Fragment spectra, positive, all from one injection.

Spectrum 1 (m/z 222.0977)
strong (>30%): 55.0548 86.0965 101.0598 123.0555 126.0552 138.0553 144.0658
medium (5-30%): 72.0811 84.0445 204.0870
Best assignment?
The ion is C8H16NO6+. Class: Organooxygen compounds. Estimated probability 1.00. Observed at 0.3 min.
Annotated peaks: m/z 204.0870 C8H14NO5+ (H2O lost) | m/z 144.0658 C6H10NO3+ (C2H6O3 lost) | m/z 138.0553 C7H8NO2+ (CH8O4 lost) | m/z 126.0552 C6H8NO2+ (C2H8O4 lost) | m/z 101.0598 C5H9O2+ | m/z 86.0965 C5H12N+ | m/z 84.0445 C4H6NO+ | m/z 72.0811 C4H10N+ | m/z 55.0548 C4H7+

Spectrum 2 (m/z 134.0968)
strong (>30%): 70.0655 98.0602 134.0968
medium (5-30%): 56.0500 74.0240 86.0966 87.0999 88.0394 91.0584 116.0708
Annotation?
Tentative composition C9H12N+. May be an in-source fragment. Observed at 0.5 min.

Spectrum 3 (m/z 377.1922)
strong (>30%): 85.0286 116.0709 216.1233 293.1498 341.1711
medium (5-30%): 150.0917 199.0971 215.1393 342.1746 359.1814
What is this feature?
C16H29N2O8+; most likely C16H28N2O8 as [M+H]+. No structure assigned. Class: Carboxylic acids and derivatives. Estimated probability 0.87. Observed at 0.6 min.
Possible structures for C16H28N2O8 [M+H]+ (probability): 0.09 CC(C)C(NCC(=O)C(O)C(O)C(O)CO)C(=O)N1CCCC1C(=O)O (in silico) | 0.05 CC(C)C(NCC1(O)OC(CO)C(O)C1O)C(=O)N1CCCC1C(=O)O (in silico) | 0.86 none of these
Annotated peaks: m/z 359.1814 C16H27N2O7+ (H2O lost) | m/z 341.1711 C16H25N2O6+ (2 H2O lost) | m/z 293.1498 C15H21N2O4+ (CH8O4 lost) | m/z 216.1233 C10H18NO4+ | m/z 215.1393 C10H19N2O3+ | m/z 199.0971 C10H15O4+ | m/z 150.0917 C9H12NO+ | m/z 116.0709 C5H10NO2+ | m/z 85.0286 C4H5O2+

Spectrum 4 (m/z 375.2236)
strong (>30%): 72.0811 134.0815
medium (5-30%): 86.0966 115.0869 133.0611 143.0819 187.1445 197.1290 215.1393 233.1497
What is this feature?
Tentative composition C16H31N4O6+. Estimated probability 0.69. Observed at 0.8 min.
Annotated peaks: m/z 233.1497 C10H21N2O4+ | m/z 215.1393 C10H19N2O3+ | m/z 197.1290 C10H17N2O2+ | m/z 187.1445 C9H19N2O2+ | m/z 143.0819 C6H11N2O2+ | m/z 134.0815 C5H12NO3+ | m/z 133.0611 C4H9N2O3+ | m/z 115.0869 C5H11N2O+ | m/z 86.0966 C5H12N+ | m/z 72.0811 C4H10N+

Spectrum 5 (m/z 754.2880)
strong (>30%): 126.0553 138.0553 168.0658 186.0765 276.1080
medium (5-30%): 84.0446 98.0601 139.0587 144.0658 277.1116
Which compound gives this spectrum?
[M+H-H2O]+ of C30H49N3O20; a weak lead is CC(=O)NC1C(OC2C(CO)OC(O)C(NC(C)=O)C2OC(C)C(=O)O)OC(CO)C(OC2OC(CO)C(O)C(OC(C)C(=O)O)C2NC(C)=O)C1O or something close to it. Estimated probability 0.52. Observed at 1.0 min.
Possible structures for C30H49N3O20 [M+H-H2O]+ (probability): 0.23 CC(=O)NC1C(OC2C(CO)OC(O)C(NC(C)=O)C2OC(C)C(=O)O)OC(CO)C(OC2OC(CO)C(O)C(OC(C)C(=O)O)C2NC(C)=O)C1O | 0.77 none of these
Annotated peaks: m/z 276.1080 C11H18NO7+ | m/z 186.0765 C8H12NO4+ | m/z 168.0658 C8H10NO3+ | m/z 144.0658 C6H10NO3+ | m/z 138.0553 C7H8NO2+ | m/z 126.0553 C6H8NO2+ | m/z 98.0601 C5H8NO+ | m/z 84.0446 C4H6NO+

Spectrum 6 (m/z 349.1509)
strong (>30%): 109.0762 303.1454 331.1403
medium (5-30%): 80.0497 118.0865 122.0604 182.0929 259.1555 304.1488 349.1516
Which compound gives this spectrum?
Tentative composition C16H21N4O5+. Estimated probability 0.54. Observed at 0.6 min.
Annotated peaks: m/z 349.1516 C16H21N4O5+ precursor | m/z 331.1403 C16H19N4O4+ (H2O lost) | m/z 303.1454 C15H19N4O3+ (CH2O2 lost) | m/z 259.1555 C14H19N4O+ (C2H2O4 lost) | m/z 182.0929 C8H12N3O2+ | m/z 122.0604 C7H8NO+ | m/z 118.0865 C5H12NO2+ | m/z 109.0762 C6H9N2+ | m/z 80.0497 C5H6N+

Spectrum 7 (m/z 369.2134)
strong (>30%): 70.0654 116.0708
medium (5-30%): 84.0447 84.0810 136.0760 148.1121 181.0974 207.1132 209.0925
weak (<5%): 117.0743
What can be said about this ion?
Tentative composition C17H29N4O5+. Estimated probability 0.76. Observed at 0.8 min.
Annotated peaks: m/z 209.0925 C10H13N2O3+ | m/z 207.1132 C11H15N2O2+ | m/z 181.0974 C9H13N2O2+ | m/z 148.1121 C10H14N+ | m/z 136.0760 C8H10NO+ | m/z 116.0708 C5H10NO2+ | m/z 84.0810 C5H10N+ | m/z 84.0447 C4H6NO+ | m/z 70.0654 C4H8N+

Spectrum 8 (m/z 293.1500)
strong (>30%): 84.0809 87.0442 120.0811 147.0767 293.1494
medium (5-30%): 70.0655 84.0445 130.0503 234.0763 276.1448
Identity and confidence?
Tentative composition C15H21N2O4+. Estimated probability 0.87. Observed at 0.5 min.
Annotated peaks: m/z 293.1494 C15H21N2O4+ precursor | m/z 234.0763 C12H12NO4+ (C3H9N lost) | m/z 147.0767 C5H11N2O3+ | m/z 130.0503 C5H8NO3+ | m/z 120.0811 C8H10N+ | m/z 87.0442 C4H7O2+ | m/z 84.0809 C5H10N+ | m/z 84.0445 C4H6NO+ | m/z 70.0655 C4H8N+

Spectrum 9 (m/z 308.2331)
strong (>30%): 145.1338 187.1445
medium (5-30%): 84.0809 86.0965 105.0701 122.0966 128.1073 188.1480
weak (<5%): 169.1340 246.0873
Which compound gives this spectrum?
Low-mass fragments fit 145.1338 C7H17N2O+, 128.1073 C7H14NO+, 122.0966 C8H12N+, 105.0701 C8H9+, 86.0965 C5H12N+, 84.0809 C5H10N+. Often a marker: 86.0965 (leucine or isoleucine immonium); isomers are possible. Ranked ion formulas (unconfirmed): C17H30N3O2+, score 0.41. Observed at 0.8 min.

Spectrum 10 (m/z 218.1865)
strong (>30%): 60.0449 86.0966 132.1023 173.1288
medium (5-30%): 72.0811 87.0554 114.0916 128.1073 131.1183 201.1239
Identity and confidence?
Tentative composition C10H24N3O2+. Estimated probability 0.53. Observed at 0.5 min.
Annotated peaks: m/z 173.1288 C8H17N2O2+ (C2H7N lost) | m/z 132.1023 C6H14NO2+ (C4H10N2 lost) | m/z 131.1183 C6H15N2O+ (C4H9NO lost) | m/z 128.1073 C7H14NO+ (C3H10N2O lost) | m/z 114.0916 C6H12NO+ | m/z 87.0554 C3H7N2O+ | m/z 86.0966 C5H12N+ | m/z 72.0811 C4H10N+ | m/z 60.0449 C2H6NO+

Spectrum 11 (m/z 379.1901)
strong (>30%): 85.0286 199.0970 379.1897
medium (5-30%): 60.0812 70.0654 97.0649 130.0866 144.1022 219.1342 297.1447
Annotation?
Ranked ion formulas (unconfirmed): C16H31N2O6S+, score 0.58. The first would be C16H30N2O6S as [M+H]+. If C16H31N2O6S+: main product ions: 297.1447 C14H21N2O5+, 219.1342 C9H19N2O4+, 199.0970 C10H15O4+, 144.1022 C7H14NO2+, 130.0866 C6H12NO2+, 97.0649 C6H9O+, 85.0286 C4H5O2+, 70.0654 C4H8N+, 60.0812 C3H10N+. Observed at 0.6 min.

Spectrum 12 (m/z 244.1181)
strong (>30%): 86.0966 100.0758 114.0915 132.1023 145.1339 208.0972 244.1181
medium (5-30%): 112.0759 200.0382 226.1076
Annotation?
Tentative composition C11H18NO5+. Estimated probability 0.84. Observed at 0.7 min.
Annotated peaks: m/z 244.1181 C11H18NO5+ precursor | m/z 226.1076 C11H16NO4+ (H2O lost) | m/z 208.0972 C11H14NO3+ (2 H2O lost) | m/z 132.1023 C6H14NO2+ | m/z 114.0915 C6H12NO+ | m/z 112.0759 C6H10NO+ | m/z 100.0758 C5H10NO+ | m/z 86.0966 C5H12N+

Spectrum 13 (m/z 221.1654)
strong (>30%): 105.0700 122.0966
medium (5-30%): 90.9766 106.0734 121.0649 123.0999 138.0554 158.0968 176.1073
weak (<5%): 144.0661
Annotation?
C13H21N2O+; most likely C13H20N2O as [M+H]+. No structure assigned. Estimated probability 0.82. Observed at 0.7 min.
Possible structures for C13H20N2O [M+H]+ (probability): 0.10 4-amino-N-(2-phenylethyl)pentanamide, CC(N)CCC(=O)NCCc1ccccc1 | 0.90 none of these
Annotated peaks: m/z 176.1073 C11H14NO+ (C2H7N lost) | m/z 158.0968 C11H12N+ (C2H9NO lost) | m/z 122.0966 C8H12N+ (C5H9NO lost) | m/z 121.0649 C8H9O+ | m/z 105.0700 C8H9+

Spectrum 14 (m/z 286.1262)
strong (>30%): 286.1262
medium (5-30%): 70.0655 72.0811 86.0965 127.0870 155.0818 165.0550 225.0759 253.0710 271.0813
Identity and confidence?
Low-mass fragments fit 155.0818 C7H11N2O2+, 127.0870 C6H11N2O+, 86.0965 C5H12N+, 72.0811 C4H10N+, 70.0655 C4H8N+. Often a marker: 86.0965 (leucine or isoleucine immonium), 70.0655 (proline immonium); isomers are possible. Observed at 1.0 min.

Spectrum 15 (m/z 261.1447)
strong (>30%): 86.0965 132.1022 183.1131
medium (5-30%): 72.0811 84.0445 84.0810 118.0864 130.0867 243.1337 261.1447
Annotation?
[M+H]+ of C11H20N2O5; a weak lead is gamma-Glutamylleucine, CC(C)CC(NC(=O)CCC(N)C(=O)O)C(=O)O or something close to it. A better scan would help confirm this. Estimated probability 0.58. Observed at 1.0 min.
Possible structures for C11H20N2O5 [M+H]+ (probability): 0.18 gamma-Glu-Ile, CCC(C)C(NC(=O)CCC(N)C(=O)O)C(=O)O | 0.18 gamma-Glutamylleucine, CC(C)CC(NC(=O)CCC(N)C(=O)O)C(=O)O | 0.03 2-[[(4S)-4-amino-4-carboxybutanoyl]amino]hexanoic acid, CCCCC(NC(=O)CCC(N)C(=O)O)C(=O)O | 0.61 none of these
Annotated peaks: m/z 261.1447 C11H21N2O5+ precursor | m/z 243.1337 C11H19N2O4+ (H2O lost) | m/z 183.1131 C9H15N2O2+ (C2H6O3 lost) | m/z 132.1022 C6H14NO2+ | m/z 130.0867 C6H12NO2+ | m/z 118.0864 C5H12NO2+ | m/z 86.0965 C5H12N+ | m/z 84.0810 C5H10N+ | m/z 84.0445 C4H6NO+ | m/z 72.0811 C4H10N+

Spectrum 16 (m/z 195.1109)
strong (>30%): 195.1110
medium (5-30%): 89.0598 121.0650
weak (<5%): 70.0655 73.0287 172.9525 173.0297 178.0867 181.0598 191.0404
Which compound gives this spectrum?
C8H16N2NaO2+; most likely C8H16N2O2 as [M+Na]+. No structure assigned. This ion alone may not settle the call. Estimated probability 0.83. Observed at 0.5 min.
Annotated peaks: m/z 195.1110 C8H16N2NaO2+ precursor | m/z 121.0650 C8H9O+ (H7N2NaO lost) | m/z 73.0287 C3H5O2+ | m/z 70.0655 C4H8N+

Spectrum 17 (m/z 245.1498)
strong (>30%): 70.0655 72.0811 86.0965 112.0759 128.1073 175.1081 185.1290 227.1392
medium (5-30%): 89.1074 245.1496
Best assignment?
[M+H]+ of C11H20N2O4; probably CCCC(=O)NCCCC(NC(C)=O)C(=O)O or a near isomer. Estimated probability 0.75. Observed at 1.0 min.
Possible structures for C11H20N2O4 [M+H]+ (probability): 0.24 CCCC(=O)NCCCC(NC(C)=O)C(=O)O | 0.07 CCCC(=O)NC(CCCNC(C)=O)C(=O)O (in silico) | 0.69 none of these
Annotated peaks: m/z 245.1496 C11H21N2O4+ precursor | m/z 227.1392 C11H19N2O3+ (H2O lost) | m/z 185.1290 C9H17N2O2+ (C2H4O2 lost) | m/z 175.1081 C7H15N2O3+ (C4H6O lost) | m/z 128.1073 C7H14NO+ | m/z 112.0759 C6H10NO+ | m/z 89.1074 C4H13N2+ | m/z 86.0965 C5H12N+ | m/z 72.0811 C4H10N+ | m/z 70.0655 C4H8N+

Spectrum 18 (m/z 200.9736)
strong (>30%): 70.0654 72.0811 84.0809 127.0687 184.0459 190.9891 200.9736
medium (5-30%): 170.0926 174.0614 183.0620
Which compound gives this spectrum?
Not annotated. Observed at 0.2 min.

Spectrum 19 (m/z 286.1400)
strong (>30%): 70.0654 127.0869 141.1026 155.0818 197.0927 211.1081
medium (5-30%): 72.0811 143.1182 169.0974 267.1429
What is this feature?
C12H20N3O5+; most likely C12H19N3O5 as [M+H]+. No structure assigned. Estimated probability 0.76. Observed at 1.1 min.
Annotated peaks: m/z 211.1081 C10H15N2O3+ (C2H5NO2 lost) | m/z 197.0927 C9H13N2O3+ (C3H7NO2 lost) | m/z 169.0974 C8H13N2O2+ | m/z 155.0818 C7H11N2O2+ | m/z 143.1182 C7H15N2O+ | m/z 141.1026 C7H13N2O+ | m/z 127.0869 C6H11N2O+ | m/z 72.0811 C4H10N+ | m/z 70.0654 C4H8N+

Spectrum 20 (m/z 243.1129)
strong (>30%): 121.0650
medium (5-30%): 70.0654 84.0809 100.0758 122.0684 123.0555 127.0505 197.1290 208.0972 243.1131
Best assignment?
C14H15N2O2+; most likely C14H14N2O2 as [M+H]+. No structure assigned. Estimated probability 0.78. Observed at 0.5 min.
Possible structures for C14H14N2O2 [M+H]+ (probability): 0.14 N-Nicotinoyl tyramine, O=C(NCCc1ccc(O)cc1)c1cccnc1 | 0.06 N-[2-(4-hydroxyphenyl)ethyl]pyridine-2-carboxamide, O=C(NCCc1ccc(O)cc1)c1ccccn1 | 0.03 N-[2-(4-hydroxyphenyl)ethyl]pyridine-4-carboxamide, O=C(NCCc1ccc(O)cc1)c1ccncc1 (in silico) | 0.77 none of these
Annotated peaks: m/z 243.1131 C14H15N2O2+ precursor | m/z 127.0505 C5H7N2O2+ | m/z 123.0555 C6H7N2O+ | m/z 121.0650 C8H9O+ | m/z 100.0758 C5H10NO+ | m/z 84.0809 C5H10N+ | m/z 70.0654 C4H8N+

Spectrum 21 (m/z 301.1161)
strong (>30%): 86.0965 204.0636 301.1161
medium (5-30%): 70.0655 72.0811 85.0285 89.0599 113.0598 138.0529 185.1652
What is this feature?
C14H18N2NaO4+; most likely C14H18N2O4 as [M+Na]+. No structure assigned. Estimated probability 0.89. Observed at 0.7 min.
Possible structures for C14H18N2O4 [M+Na]+ (probability): 0.16 prolyltyrosine, O=C(O)C(Cc1ccc(O)cc1)NC(=O)C1CCCN1 | 0.10 tyrosyl-proline, NC(Cc1ccc(O)cc1)C(=O)N1CCCC1C(=O)O | 0.74 none of these
Annotated peaks: m/z 301.1161 C14H18N2NaO4+ precursor | m/z 204.0636 C9H11NNaO3+ (C5H7NO lost) | m/z 138.0529 C5H9NNaO2+ | m/z 113.0598 C6H9O2+ | m/z 86.0965 C5H12N+ | m/z 85.0285 C4H5O2+ | m/z 72.0811 C4H10N+ | m/z 70.0655 C4H8N+

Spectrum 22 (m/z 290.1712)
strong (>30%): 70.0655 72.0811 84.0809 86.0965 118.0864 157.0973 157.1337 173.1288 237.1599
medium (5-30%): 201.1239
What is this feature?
Tentative composition C12H24N3O5+. Estimated probability 0.55. Observed at 0.4 min.
Possible structures for C12H23N3O5 [M+H]+ (probability): 0.08 Thr-Ala-Val, CC(NC(=O)C(N)C(C)O)C(=O)NC(C(=O)O)C(C)C | 0.04 Vazabitide B, CC(C)C(N)C(=O)NC(C(=O)O)C1CC(O)C(O)CN1 | 0.04 Val-Ala-Thr, CC(NC(=O)C(N)C(C)C)C(=O)NC(C(=O)O)C(C)O | 0.84 none of these
Annotated peaks: m/z 201.1239 C9H17N2O3+ (C3H7NO2 lost) | m/z 173.1288 C8H17N2O2+ | m/z 157.1337 C8H17N2O+ | m/z 157.0973 C7H13N2O2+ | m/z 118.0864 C5H12NO2+ | m/z 86.0965 C5H12N+ | m/z 84.0809 C5H10N+ | m/z 72.0811 C4H10N+ | m/z 70.0655 C4H8N+

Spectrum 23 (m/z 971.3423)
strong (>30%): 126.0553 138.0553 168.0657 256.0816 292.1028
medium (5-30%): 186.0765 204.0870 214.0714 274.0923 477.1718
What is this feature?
Low-mass fragments fit 168.0657 C8H10NO3+, 138.0553 C7H8NO2+, 126.0553 C6H8NO2+. Observed at 0.5 min.

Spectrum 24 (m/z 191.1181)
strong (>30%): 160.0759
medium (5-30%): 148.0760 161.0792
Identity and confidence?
Likely N-Methylserotonin, CNCCc1c[nH]c2ccc(O)cc12 (C11H14N2O, [M+H]+). Class: Indoles and derivatives. Estimated probability 0.78. Observed at 0.5 min.
Possible structures for C11H14N2O [M+H]+ (probability): 0.78 N-Methylserotonin, CNCCc1c[nH]c2ccc(O)cc12 | 0.22 none of these
Annotated peaks: m/z 160.0759 C10H10NO+ (CH5N lost) | m/z 148.0760 C9H10NO+ (C2H5N lost)

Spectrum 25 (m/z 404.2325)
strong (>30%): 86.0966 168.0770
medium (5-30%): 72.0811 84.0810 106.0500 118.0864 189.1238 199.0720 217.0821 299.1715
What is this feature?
Low-mass fragments fit 168.0770 C7H10N3O2+, 118.0864 C5H12NO2+, 106.0500 C3H8NO3+, 86.0966 C5H12N+, 84.0810 C5H10N+, 72.0811 C4H10N+. Often a marker: 86.0966 (leucine or isoleucine immonium), 84.0810 (lysine or pipecolate immonium); isomers are possible. Observed at 0.5 min.

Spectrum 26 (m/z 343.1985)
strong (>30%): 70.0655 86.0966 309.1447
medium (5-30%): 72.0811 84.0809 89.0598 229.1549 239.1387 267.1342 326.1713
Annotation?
[M+H]+ of C15H26N4O5; a weak lead is Asn-Pro-Ile, CCC(C)C(NC(=O)C1CCCN1C(=O)C(N)CC(N)=O)C(=O)O or something close to it. Estimated probability 0.52. Observed at 1.0 min.
Possible structures for C15H26N4O5 [M+H]+ (probability): 0.13 Asn-Pro-Ile, CCC(C)C(NC(=O)C1CCCN1C(=O)C(N)CC(N)=O)C(=O)O | 0.08 Asn-Pro-Leu, CC(C)CC(NC(=O)C1CCCN1C(=O)C(N)CC(N)=O)C(=O)O | 0.79 none of these
Annotated peaks: m/z 326.1713 C15H24N3O5+ (NH3 lost) | m/z 267.1342 C13H19N2O4+ (C2H8N2O lost) | m/z 239.1387 C12H19N2O3+ | m/z 229.1549 C11H21N2O3+ | m/z 89.0598 C4H9O2+ | m/z 86.0966 C5H12N+ | m/z 84.0809 C5H10N+ | m/z 72.0811 C4H10N+ | m/z 70.0655 C4H8N+

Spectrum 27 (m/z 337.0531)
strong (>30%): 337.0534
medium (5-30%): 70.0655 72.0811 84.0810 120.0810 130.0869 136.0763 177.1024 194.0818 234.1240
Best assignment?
Low-mass fragments fit 136.0763 C8H10NO+, 130.0869 C6H12NO2+, 120.0810 C8H10N+, 84.0810 C5H10N+, 72.0811 C4H10N+, 70.0655 C4H8N+. Often a marker: 136.0763 (tyrosine immonium), 120.0810 (phenylalanine immonium), 84.0810 (lysine or pipecolate immonium); isomers are possible. Observed at 0.9 min.

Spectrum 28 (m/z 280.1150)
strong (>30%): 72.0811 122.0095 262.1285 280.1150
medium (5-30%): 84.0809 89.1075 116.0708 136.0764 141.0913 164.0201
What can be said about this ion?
Low-mass fragments fit 141.0913 C8H13O2+, 136.0764 C8H10NO+, 116.0708 C5H10NO2+, 89.1075 C4H13N2+, 84.0809 C5H10N+, 72.0811 C4H10N+. Observed at 0.9 min.

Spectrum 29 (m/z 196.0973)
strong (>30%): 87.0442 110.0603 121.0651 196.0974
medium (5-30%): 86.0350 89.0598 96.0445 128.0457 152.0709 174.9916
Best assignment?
C10H14NO3+; most likely C10H13NO3 as [M+H]+. No structure assigned. Estimated probability 0.74. Observed at 0.4 min.
Possible structures for C10H13NO3 [M+H]+ (probability): 0.14 3-methoxy-5-(2-methyl-1,3-dioxolan-2-yl)pyridine, COc1cncc(C2(C)OCCO2)c1 | 0.03 4-(4-hydroxyanilino)butanoic acid, O=C(O)CCCNc1ccc(O)cc1 (in silico) | 0.83 none of these
Annotated peaks: m/z 196.0974 C10H14NO3+ precursor | m/z 152.0709 C8H10NO2+ (C2H4O lost) | m/z 121.0651 C8H9O+ (C2H5NO2 lost) | m/z 110.0603 C6H8NO+ (C4H6O2 lost) | m/z 96.0445 C5H6NO+ | m/z 89.0598 C4H9O2+ | m/z 87.0442 C4H7O2+

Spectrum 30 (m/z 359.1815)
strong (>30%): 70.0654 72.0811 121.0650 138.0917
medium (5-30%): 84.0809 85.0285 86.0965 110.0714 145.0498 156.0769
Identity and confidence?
Low-mass fragments fit 156.0769 C6H10N3O2+, 138.0917 C8H12NO+, 121.0650 C8H9O+, 110.0714 C5H8N3+, 86.0965 C5H12N+, 85.0285 C4H5O2+, 84.0809 C5H10N+, 72.0811 C4H10N+, 70.0654 C4H8N+. Often a marker: 110.0714 (histidine immonium), 86.0965 (leucine or isoleucine immonium), 84.0809 (lysine or pipecolate immonium); isomers are possible. Ranked ion formulas (unconfirmed): C16H27N2O7+, score 0.37. Observed at 0.4 min.

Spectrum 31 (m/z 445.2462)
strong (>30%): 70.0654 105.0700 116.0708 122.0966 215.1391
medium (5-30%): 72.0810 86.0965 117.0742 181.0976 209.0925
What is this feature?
Low-mass fragments fit 122.0966 C8H12N+, 116.0708 C5H10NO2+, 105.0700 C8H9+, 86.0965 C5H12N+, 72.0810 C4H10N+, 70.0654 C4H8N+. Often a marker: 70.0654 (proline immonium); isomers are possible. Observed at 0.7 min.

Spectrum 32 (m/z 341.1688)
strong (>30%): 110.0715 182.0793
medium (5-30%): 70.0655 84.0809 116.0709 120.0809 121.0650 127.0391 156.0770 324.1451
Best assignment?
Low-mass fragments fit 156.0770 C6H10N3O2+, 127.0391 C6H7O3+, 121.0650 C8H9O+, 120.0809 C8H10N+, 116.0709 C5H10NO2+, 110.0715 C5H8N3+, 84.0809 C5H10N+, 70.0655 C4H8N+. Often a marker: 120.0809 (phenylalanine immonium), 110.0715 (histidine immonium), 84.0809 (lysine or pipecolate immonium); isomers are possible. Observed at 0.6 min.

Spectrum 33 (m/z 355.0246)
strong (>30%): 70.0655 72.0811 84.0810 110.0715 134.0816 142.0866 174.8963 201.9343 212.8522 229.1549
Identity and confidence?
Low-mass fragments fit 142.0866 C7H12NO2+, 134.0816 C5H12NO3+, 110.0715 C5H8N3+, 84.0810 C5H10N+, 72.0811 C4H10N+, 70.0655 C4H8N+. Often a marker: 110.0715 (histidine immonium), 84.0810 (lysine or pipecolate immonium), 70.0655 (proline immonium); isomers are possible. Observed at 0.2 min.

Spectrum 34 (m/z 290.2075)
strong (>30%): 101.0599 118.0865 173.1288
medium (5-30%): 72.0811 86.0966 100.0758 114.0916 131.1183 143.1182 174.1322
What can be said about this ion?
Low-mass fragments fit 173.1288 C8H17N2O2+, 143.1182 C7H15N2O+, 131.1183 C6H15N2O+, 118.0865 C5H12NO2+, 114.0916 C6H12NO+, 101.0599 C5H9O2+, 100.0758 C5H10NO+, 86.0966 C5H12N+, 72.0811 C4H10N+. Ranked ion formulas (unconfirmed): C13H28N3O4+, score 0.38. Observed at 0.5 min.

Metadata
Organism or sample type: Homo sapiens
MS platform: Q Exactive
Preparation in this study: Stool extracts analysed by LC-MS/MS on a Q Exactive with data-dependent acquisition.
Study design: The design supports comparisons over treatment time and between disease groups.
Sample metadata: time: week 0; material: feces; clinical group: inflammatory bowel disease
Data set: Untargeted Metabolomics Samples UCSD
MassIVE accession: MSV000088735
